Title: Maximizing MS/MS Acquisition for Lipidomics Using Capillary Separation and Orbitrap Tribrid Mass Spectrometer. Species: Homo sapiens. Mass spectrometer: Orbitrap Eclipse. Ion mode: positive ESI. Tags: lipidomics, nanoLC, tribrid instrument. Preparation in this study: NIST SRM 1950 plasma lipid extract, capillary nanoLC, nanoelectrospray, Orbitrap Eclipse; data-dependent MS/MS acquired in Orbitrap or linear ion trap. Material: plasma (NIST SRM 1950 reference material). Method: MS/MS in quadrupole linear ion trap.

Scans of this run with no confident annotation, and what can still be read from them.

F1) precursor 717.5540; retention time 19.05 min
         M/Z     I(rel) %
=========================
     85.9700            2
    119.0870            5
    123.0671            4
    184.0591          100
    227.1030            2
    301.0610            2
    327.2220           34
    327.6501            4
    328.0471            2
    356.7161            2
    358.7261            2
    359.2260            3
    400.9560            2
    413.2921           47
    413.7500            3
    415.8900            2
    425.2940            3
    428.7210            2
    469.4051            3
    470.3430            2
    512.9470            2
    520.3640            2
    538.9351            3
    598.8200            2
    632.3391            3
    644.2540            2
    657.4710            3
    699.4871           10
Tentatively the lipid SM 34:2;O3 (C39H77N2O7P, [M+H]+). This scan alone may not settle the call.
Peak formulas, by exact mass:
- m/z 184.0591 C8H10NO4+
- m/z 413.2921 C22H42N2O3P+

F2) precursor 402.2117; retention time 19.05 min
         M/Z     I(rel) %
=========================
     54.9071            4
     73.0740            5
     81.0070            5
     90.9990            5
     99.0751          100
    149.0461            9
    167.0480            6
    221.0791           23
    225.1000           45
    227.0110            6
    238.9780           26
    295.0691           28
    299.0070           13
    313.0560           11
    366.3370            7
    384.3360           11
Reads as siloxane background ion. This scan alone may not settle the call.

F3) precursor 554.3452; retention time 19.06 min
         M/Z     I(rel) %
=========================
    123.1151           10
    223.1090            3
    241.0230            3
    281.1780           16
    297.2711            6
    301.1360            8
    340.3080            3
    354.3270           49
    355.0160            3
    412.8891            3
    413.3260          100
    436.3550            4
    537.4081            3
Tentatively the lipid PE 21:0;O (C26H52NO9P, [M+H]+).
Peak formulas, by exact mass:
- m/z 413.3260 C24H45O5+

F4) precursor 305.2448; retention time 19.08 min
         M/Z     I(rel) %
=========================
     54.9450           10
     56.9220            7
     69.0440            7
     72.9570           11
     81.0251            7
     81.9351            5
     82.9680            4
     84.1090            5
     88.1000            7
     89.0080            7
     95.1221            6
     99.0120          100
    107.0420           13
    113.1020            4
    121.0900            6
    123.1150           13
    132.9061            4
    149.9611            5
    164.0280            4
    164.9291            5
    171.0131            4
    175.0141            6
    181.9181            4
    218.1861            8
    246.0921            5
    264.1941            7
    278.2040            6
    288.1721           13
Tentative composition C18H34NaO2+. Another ion of the same compound would help confirm this. Some main peaks are unassigned, so the spectrum may be mixed.

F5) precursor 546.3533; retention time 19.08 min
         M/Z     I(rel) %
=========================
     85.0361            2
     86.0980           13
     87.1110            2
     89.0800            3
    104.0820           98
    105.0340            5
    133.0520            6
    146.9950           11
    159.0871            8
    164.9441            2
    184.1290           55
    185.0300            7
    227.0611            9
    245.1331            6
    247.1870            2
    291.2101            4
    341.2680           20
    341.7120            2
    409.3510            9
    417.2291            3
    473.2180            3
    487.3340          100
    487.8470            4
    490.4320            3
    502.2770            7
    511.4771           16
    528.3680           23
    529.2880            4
Tentative composition C26H54NNaO7P+. This scan alone may not settle the call.

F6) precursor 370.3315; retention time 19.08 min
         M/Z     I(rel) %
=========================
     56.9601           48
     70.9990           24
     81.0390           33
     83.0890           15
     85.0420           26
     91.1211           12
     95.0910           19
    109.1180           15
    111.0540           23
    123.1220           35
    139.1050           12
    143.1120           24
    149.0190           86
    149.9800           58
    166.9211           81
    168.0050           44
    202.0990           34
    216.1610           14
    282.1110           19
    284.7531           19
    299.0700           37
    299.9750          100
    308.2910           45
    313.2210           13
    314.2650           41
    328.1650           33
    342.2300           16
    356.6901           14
Tentative composition C22H44NO3+. Some main peaks are unassigned, so the spectrum may be mixed.

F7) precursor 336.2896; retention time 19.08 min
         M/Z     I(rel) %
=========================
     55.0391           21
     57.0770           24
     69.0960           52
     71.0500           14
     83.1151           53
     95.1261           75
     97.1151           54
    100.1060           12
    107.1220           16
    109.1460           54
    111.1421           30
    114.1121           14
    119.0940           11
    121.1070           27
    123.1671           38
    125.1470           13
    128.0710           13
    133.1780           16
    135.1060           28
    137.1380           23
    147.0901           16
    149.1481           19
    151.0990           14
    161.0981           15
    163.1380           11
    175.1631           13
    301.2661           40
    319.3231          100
Tentative composition C21H38NO2+. Some main peaks are unassigned, so the spectrum may be mixed.

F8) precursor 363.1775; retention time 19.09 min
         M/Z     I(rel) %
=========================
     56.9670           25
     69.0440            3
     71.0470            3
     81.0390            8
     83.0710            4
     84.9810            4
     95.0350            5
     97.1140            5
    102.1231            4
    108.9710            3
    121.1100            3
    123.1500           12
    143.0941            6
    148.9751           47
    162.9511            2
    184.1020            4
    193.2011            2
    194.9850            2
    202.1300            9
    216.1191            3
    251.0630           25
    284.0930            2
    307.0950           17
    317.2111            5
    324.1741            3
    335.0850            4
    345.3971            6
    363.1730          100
No confident formula. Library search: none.

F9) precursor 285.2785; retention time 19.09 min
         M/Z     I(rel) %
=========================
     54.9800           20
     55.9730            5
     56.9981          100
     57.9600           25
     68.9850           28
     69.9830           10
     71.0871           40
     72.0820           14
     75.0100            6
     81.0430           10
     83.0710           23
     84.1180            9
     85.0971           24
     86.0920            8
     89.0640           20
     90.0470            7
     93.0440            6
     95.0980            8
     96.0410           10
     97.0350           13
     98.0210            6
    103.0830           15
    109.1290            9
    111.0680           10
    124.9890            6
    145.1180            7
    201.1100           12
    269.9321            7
The ion is C18H37O2+. This scan alone may not settle the call. Some main peaks are unassigned, so the spectrum may be mixed.

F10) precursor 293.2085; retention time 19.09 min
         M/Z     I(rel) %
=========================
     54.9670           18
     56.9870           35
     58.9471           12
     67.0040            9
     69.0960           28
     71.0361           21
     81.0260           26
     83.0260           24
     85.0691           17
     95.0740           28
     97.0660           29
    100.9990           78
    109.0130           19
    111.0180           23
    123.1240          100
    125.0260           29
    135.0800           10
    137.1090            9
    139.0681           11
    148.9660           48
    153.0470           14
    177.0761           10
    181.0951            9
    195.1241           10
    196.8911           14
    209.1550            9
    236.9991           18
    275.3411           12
No confident formula. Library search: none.

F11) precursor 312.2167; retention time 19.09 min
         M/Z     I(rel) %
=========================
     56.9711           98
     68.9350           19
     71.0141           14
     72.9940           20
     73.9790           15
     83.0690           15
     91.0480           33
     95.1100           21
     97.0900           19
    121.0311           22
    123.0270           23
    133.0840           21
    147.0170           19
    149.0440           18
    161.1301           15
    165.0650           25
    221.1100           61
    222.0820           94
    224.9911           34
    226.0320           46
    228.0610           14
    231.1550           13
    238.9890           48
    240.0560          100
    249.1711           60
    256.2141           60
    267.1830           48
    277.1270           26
Tentative composition C17H30NO4+. Some main peaks are unassigned, so the spectrum may be mixed.

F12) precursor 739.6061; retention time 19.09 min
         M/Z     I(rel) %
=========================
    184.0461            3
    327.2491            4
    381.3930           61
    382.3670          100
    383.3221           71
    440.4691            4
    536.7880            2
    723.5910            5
The ion is C42H84NaO8+. This scan alone may not settle the call. Some main peaks are unassigned, so the spectrum may be mixed.

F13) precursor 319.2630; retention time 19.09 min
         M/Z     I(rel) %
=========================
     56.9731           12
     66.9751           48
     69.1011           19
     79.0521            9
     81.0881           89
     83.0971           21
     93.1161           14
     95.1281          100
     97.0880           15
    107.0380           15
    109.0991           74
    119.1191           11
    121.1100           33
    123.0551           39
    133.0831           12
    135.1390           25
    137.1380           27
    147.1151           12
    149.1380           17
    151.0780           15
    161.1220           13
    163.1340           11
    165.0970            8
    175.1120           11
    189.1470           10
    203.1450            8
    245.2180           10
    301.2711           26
Tentative composition C21H35O2+. Another ion of the same compound would help confirm this. Some main peaks are unassigned, so the spectrum may be mixed.

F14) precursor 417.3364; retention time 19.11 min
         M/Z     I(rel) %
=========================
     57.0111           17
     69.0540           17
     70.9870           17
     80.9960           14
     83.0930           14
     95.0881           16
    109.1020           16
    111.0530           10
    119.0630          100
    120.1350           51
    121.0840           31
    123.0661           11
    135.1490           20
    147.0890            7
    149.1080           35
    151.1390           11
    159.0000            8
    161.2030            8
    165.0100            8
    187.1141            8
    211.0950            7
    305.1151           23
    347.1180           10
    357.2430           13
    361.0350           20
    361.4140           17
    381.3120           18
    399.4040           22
Tentative composition C27H45O3+. Some main peaks are unassigned, so the spectrum may be mixed.

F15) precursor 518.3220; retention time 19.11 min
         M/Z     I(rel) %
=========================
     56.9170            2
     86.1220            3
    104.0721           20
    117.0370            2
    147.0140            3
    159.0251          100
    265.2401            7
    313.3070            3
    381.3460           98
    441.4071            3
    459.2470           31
Tentative composition C24H50NNaO7P+. This scan alone may not settle the call.
